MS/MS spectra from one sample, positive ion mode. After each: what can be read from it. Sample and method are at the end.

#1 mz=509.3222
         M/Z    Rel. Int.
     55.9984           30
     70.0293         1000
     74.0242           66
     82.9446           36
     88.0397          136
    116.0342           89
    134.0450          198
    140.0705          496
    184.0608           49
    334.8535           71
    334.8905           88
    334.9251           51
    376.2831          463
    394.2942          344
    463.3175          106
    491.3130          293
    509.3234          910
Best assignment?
C27H45N2O7+; most likely C27H44N2O7 as [M+H]+. No structure assigned. Likely class: Carboxylic acids and derivatives. Eluted at 7.3 min.
Peak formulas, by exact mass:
- 70.0293: C3H4NO+
- 74.0242: C2H4NO2+
- 88.0397: C3H6NO2+
- 116.0342: C4H6NO3+
- 134.0450: C4H8NO4+
- 140.0705: C7H10NO2+
- 184.0608: C8H10NO4+
- 394.2942: C23H40NO4+
- 463.3175: C26H43N2O5+
- 509.3234: precursor

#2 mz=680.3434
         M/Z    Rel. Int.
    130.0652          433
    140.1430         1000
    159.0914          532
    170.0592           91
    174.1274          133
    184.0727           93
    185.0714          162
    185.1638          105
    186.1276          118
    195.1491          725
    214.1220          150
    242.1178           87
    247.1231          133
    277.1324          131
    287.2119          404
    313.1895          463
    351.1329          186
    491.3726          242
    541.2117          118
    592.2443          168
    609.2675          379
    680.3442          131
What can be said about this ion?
Tentative composition C39H46N5O6+. Eluted at 7.4 min.
Peak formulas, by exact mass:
- 130.0652: C9H8N+
- 140.1430: C9H18N+
- 159.0914: C10H11N2+
- 170.0592: C11H8NO+
- 174.1274: C12H16N+
- 185.0714: C11H9N2O+
- 186.1276: C13H16N+
- 195.1491: C11H19N2O+
- 214.1220: C14H16NO+
- 242.1178: C15H16NO2+
- 247.1231: C17H15N2+
- 287.2119: C18H27N2O+
- 313.1895: C17H23N5O+•
- 351.1329: C20H19N2O4+
- 592.2443: C35H34N3O6+
- 680.3442: precursor

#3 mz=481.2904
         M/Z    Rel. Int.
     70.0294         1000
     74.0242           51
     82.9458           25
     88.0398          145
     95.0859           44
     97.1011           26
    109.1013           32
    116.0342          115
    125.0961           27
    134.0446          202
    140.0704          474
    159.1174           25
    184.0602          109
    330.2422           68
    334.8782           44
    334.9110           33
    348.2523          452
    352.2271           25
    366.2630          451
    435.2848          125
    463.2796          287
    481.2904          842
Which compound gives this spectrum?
C25H41N2O7+; most likely C25H40N2O7 as [M+H]+. No structure assigned. Likely class: Carboxylic acids and derivatives. Eluted at 7.5 min.
Peak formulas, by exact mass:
- 70.0294: C3H4NO+
- 74.0242: C2H4NO2+
- 88.0398: C3H6NO2+
- 95.0859: C7H11+
- 116.0342: C4H6NO3+
- 134.0446: C4H8NO4+
- 140.0704: C7H10NO2+
- 184.0602: C8H10NO4+
- 330.2422: C21H32NO2+
- 348.2523: C21H34NO3+
- 366.2630: C21H36NO4+
- 435.2848: C24H39N2O5+
- 463.2796: C25H39N2O6+
- 481.2904: precursor

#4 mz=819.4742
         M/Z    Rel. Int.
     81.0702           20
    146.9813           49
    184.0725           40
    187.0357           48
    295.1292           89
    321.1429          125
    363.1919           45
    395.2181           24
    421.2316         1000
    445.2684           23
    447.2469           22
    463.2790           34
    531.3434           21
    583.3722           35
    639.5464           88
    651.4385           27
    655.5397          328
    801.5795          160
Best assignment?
Tentative composition C36H78NaO14P2+. Eluted at 8.3 min.
Peak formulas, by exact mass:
- 321.1429: C12H27NaO6P+
- 421.2316: C18H39NaO7P+

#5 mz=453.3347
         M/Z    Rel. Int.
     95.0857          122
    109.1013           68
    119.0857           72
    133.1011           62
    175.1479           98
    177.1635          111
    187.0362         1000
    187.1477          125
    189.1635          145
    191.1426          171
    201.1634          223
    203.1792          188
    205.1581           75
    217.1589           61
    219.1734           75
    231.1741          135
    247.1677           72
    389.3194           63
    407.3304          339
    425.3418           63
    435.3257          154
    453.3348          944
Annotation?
Tentative composition C30H45O3+. Eluted at 8.3 min.
Peak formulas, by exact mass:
- 95.0857: C7H11+
- 109.1013: C8H13+
- 119.0857: C9H11+
- 133.1011: C10H13+
- 175.1479: C13H19+
- 177.1635: C13H21+
- 187.1477: C14H19+
- 189.1635: C14H21+
- 191.1426: C13H19O+
- 201.1634: C15H21+
- 203.1792: C15H23+
- 205.1581: C14H21O+
- 217.1589: C15H21O+
- 219.1734: C15H23O+
- 231.1741: C16H23O+
- 389.3194: C29H41+
- 407.3304: C29H43O+
- 425.3418: C29H45O2+
- 435.3257: C30H43O2+
- 453.3348: precursor

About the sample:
Source: Silphium terebinthinaceum
Instrument: Orbitrap Fusion
Sample: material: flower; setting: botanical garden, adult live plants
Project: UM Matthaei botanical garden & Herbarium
Keywords: Plant peptides
